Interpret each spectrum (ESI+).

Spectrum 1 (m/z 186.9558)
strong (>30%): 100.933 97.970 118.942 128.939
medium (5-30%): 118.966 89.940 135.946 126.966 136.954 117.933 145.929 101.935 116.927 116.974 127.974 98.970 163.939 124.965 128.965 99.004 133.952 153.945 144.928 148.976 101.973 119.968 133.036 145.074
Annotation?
Likely inorganic or metal-containing ion. This scan alone may not settle the call. Retention time: 999 s.

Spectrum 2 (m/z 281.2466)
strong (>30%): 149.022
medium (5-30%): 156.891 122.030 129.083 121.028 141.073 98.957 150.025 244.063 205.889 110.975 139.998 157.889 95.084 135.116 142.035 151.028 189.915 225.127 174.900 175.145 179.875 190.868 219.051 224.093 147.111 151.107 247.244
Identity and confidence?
Ion formula probably C18H33O2+. Some main peaks are unassigned, so the spectrum may be mixed. Retention time: 455 s.

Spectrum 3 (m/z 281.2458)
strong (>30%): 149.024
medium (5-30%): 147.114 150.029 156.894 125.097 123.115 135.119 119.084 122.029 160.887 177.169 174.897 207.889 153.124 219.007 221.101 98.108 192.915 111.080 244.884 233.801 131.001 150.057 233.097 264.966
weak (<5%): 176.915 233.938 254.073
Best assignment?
Ion formula probably C18H33O2+. This scan alone may not settle the call. Some main peaks are unassigned, so the spectrum may be mixed. Retention time: 433 s.

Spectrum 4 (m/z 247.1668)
strong (>30%): 124.088 [C6H10N3+] 148.087 [C8H10N3+]
medium (5-30%): 125.090 165.114 [C8H13N4+] 107.061 [C6H7N2+]
weak (<5%): 149.089 189.112 166.115 230.136
What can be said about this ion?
Ion formula probably C12H19N6+. Retention time: 977 s.

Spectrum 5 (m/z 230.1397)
strong (>30%): 148.086 [C8H10N3+] 230.140 [C12H16N5+ (precursor)] 189.113 [C10H13N4+]
medium (5-30%): 107.061 [C6H7N2+] 190.116 131.061 [C8H7N2+] 172.086 [C10H10N3+] 124.087 [C6H10N3+] 149.082 [C7H9N4+] 104.050 [C7H6N+] 173.089 202.086 213.113 [C12H13N4+] 108.042 190.096 187.096 [C10H11N4+] 145.076 [C9H9N2+] 146.078 198.092 150.071 188.087 130.960 133.075 [C8H9N2+] 157.059 189.143 175.085 190.137 200.867
Best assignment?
The ion is C12H16N5+. Likely class: Diazines. This scan alone may not settle the call. Retention time: 978 s.

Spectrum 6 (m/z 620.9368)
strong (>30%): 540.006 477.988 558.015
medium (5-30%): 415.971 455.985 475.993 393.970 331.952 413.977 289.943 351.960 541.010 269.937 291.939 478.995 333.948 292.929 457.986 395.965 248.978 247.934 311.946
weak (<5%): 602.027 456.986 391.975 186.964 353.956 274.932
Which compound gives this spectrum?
Likely inorganic or metal-containing ion. Retention time: 203 s.

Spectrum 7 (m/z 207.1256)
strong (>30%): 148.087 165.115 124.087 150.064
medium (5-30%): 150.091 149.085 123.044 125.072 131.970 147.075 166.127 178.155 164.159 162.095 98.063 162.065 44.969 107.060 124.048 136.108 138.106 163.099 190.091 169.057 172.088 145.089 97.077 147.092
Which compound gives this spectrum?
Mass differences fit C2H2O to 165.115. Small ions: 125.072 C6H9N2O+. Retention time: 974 s.

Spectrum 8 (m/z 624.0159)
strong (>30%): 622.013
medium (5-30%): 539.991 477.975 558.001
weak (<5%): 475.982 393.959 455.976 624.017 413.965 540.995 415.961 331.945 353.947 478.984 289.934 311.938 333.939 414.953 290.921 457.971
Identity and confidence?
Likely inorganic or metal-containing ion. Retention time: 731 s.

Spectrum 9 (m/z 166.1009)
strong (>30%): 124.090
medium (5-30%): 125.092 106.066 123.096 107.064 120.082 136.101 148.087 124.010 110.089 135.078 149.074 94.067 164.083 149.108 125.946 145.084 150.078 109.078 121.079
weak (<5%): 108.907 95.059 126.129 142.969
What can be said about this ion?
Mass differences fit C2H2O to 124.090, HNCO to 123.096. Retention time: 972 s.

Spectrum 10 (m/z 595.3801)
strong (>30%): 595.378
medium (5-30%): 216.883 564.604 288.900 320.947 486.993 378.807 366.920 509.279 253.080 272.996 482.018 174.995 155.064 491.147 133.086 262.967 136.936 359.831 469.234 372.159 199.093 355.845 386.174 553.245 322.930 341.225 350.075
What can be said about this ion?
Ion formula probably C31H56NaO9+. Another ion of the same compound would help confirm this. Some main peaks are unassigned, so the spectrum may be mixed. Retention time: 408 s.

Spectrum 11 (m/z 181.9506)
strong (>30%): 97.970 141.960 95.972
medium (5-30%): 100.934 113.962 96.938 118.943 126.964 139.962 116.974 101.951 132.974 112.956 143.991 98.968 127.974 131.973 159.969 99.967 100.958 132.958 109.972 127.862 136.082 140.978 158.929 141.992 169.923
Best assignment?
Likely inorganic or metal-containing ion. This scan alone may not settle the call. Retention time: 992 s.

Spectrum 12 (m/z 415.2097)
strong (>30%): 119.086 [C9H11+]
medium (5-30%): 107.083 120.089 135.081 [C9H11O+] 91.055 [C7H7+] 136.085 133.068 313.203 264.934 115.054 [C9H7+] 209.859 277.974 117.070 [C9H9+] 137.081 [C5H13O4+] 305.828 85.035 170.953 205.012 223.169 [C14H23O2+] 268.886 413.289 166.084 295.197 288.971 152.891 206.878 228.976 270.113
Identity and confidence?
The ion is C22H32NaO6+. This scan alone may not settle the call. Retention time: 296 s.

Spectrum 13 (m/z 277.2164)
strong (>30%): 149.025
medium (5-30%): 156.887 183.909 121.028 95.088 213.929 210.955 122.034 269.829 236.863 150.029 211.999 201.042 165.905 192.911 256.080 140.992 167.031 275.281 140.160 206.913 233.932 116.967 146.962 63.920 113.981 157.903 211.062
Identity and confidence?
Ion formula probably C18H29O2+. Some main peaks are unassigned, so the spectrum may be mixed. Retention time: 440 s.

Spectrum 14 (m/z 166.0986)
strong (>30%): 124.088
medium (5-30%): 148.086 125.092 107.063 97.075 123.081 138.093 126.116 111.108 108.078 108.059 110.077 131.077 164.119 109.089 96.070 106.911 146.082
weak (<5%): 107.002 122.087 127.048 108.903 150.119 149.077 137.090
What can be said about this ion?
Ion formula probably C8H12N3O+. This scan alone may not settle the call. Retention time: 974 s.

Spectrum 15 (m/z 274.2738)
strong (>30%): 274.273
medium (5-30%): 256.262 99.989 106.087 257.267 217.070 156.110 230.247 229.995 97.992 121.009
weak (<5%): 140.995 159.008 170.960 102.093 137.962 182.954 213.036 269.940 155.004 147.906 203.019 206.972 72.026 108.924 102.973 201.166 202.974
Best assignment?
Ion formula probably C16H36NO2+. Retention time: 248 s.

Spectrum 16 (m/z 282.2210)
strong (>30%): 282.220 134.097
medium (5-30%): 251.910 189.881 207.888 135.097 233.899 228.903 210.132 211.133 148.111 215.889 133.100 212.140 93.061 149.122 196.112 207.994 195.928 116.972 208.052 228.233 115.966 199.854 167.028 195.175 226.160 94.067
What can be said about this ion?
C20H28N+; most likely C20H27N as [M+H]+. No structure assigned. Retention time: 555 s.

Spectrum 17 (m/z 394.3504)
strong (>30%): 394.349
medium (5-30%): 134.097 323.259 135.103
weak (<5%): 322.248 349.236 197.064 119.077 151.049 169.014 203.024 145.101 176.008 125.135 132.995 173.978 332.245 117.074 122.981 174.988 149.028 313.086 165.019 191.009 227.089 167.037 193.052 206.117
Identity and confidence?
Ion formula probably C21H48NO5+. The call may need more than this one scan. Retention time: 737 s.

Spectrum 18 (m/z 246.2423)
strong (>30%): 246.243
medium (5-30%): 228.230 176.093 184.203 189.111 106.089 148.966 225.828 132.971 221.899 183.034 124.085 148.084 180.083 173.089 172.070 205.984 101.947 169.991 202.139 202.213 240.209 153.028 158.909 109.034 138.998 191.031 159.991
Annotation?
Ion formula probably C14H32NO2+. Some main peaks are unassigned, so the spectrum may be mixed. Retention time: 204 s.

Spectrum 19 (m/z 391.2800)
strong (>30%): 149.022 [C8H5O3+]
medium (5-30%): 148.981 134.095 319.165 126.960 391.280 [C24H39O4+ (precursor)] 258.253 150.023 121.026 289.789 184.989 187.883 389.349 279.160 [C16H23O4+] 281.068 310.797 107.092 174.995 230.971 149.048 167.034 [C8H7O4+] 231.019 344.120 360.940 215.007 321.096 191.106 [C12H15O2+] 284.263
Annotation?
C24H39O4+; most likely C24H38O4 as [M+H]+. No structure assigned. Likely class: Benzene and substituted derivatives. This scan alone may not settle the call. Retention time: 672 s.
Structure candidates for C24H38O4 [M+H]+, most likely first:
2-O-octan-3-yl 1-O-octyl benzene-1,2-dicarboxylate, CCCCCCCCOC(=O)c1ccccc1C(=O)OC(CC)CCCCC (11%)
2-hexadecoxycarbonylbenzoic acid, CCCCCCCCCCCCCCCCOC(=O)c1ccccc1C(=O)O (4%)
Dioctyl Phthalate, CCCCCCCCOC(=O)c1ccccc1C(=O)OCCCCCCCC (4%)
not listed (81%)

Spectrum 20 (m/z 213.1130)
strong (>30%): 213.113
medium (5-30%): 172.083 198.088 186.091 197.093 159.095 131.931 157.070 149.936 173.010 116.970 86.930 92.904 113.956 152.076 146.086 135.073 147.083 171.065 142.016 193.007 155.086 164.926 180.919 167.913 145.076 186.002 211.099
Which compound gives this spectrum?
Ion formula probably C12H13N4+. Another ion of the same compound would help confirm this. Retention time: 981 s.

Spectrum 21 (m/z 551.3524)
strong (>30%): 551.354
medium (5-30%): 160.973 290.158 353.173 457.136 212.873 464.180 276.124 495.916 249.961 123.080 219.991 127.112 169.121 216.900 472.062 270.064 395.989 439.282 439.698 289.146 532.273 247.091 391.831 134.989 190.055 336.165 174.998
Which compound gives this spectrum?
The ion is C29H52NaO8+. Another ion of the same compound would help confirm this. Retention time: 411 s.

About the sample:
Instrument: maXis
Method: organic extract, maXis
Run type: blank
Dataset: Human dataset
Tags: Human, Gastrointestinal tract
